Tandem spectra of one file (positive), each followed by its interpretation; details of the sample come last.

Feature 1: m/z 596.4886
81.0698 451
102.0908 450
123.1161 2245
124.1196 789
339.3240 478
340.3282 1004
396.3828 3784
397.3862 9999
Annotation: Ion formula C35H66NO6+; adduct and structure open. A better scan would help confirm this. RT = 22.1 min

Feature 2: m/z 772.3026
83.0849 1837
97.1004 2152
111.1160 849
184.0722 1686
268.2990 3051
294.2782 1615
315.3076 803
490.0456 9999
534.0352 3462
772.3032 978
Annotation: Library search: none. No confident formula. By mass alone: 111.1160 C8H15+, 97.1004 C7H13+, 83.0849 C6H11+. RT = 22.1 min

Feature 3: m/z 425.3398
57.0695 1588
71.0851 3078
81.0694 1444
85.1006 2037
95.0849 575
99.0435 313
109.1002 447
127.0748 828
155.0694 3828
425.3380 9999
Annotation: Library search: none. No confident formula. By mass alone: 127.0748 C7H11O2+, 99.0435 C5H7O2+, 95.0849 C7H11+, 85.1006 C6H13+, 81.0694 C6H9+, 71.0851 C5H11+, 57.0695 C4H9+. RT = 22.1 min

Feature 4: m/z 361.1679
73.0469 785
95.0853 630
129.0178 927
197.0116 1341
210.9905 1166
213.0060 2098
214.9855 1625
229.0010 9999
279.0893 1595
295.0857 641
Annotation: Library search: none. No confident formula. By mass alone: 129.0178 C5H5O4+, 95.0853 C7H11+. RT = 22.1 min

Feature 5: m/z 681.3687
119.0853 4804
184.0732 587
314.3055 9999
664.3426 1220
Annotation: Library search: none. Ranked ion formulas (unconfirmed): C33H53N4O11+ 0.21. By mass alone: 119.0853 C9H11+. RT = 22.1 min

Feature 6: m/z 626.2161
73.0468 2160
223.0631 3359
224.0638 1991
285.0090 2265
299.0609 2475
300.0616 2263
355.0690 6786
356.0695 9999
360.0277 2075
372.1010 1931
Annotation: Likely siloxane background ion. (p = 0.95). RT = 22.1 min

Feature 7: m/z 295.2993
57.0701 4475 [C4H9+]
67.0544 2729 [C5H7+]
69.0700 3252 [C5H9+]
81.0700 7045 [C6H9+]
91.0575 9032
95.0856 7939 [C7H11+]
109.1012 4091 [C8H13+]
169.1586 7734 [C11H21O+]
197.1898 9999 [C13H25O+ loss of C7H14]
225.0427 9994
Annotation: Likely formula C20H38O ([M+H]+, ion C20H39O+). (p = 0.70). RT = 22.2 min

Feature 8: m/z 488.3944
71.0856 541 [C5H11+]
81.0699 549 [C6H9+]
85.1011 435 [C6H13+]
95.0855 1025 [C7H11+]
97.1010 590 [C7H13+]
109.1011 763 [C8H13+]
123.1168 446 [C9H15+]
159.0650 9999 [C7H11O4+]
295.2998 402 [C20H39O+]
411.3464 8359 [C25H47O4+ loss of C2H7NO2]
Annotation: Tentative composition C27H54NO6+. RT = 22.2 min

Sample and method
Organism: Homo sapiens
Acquired on: Orbitrap Eclipse
Material: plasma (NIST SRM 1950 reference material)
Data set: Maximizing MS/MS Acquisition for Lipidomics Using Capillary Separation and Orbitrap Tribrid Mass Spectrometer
Tags: lipidomics, nanoLC, tribrid instrument
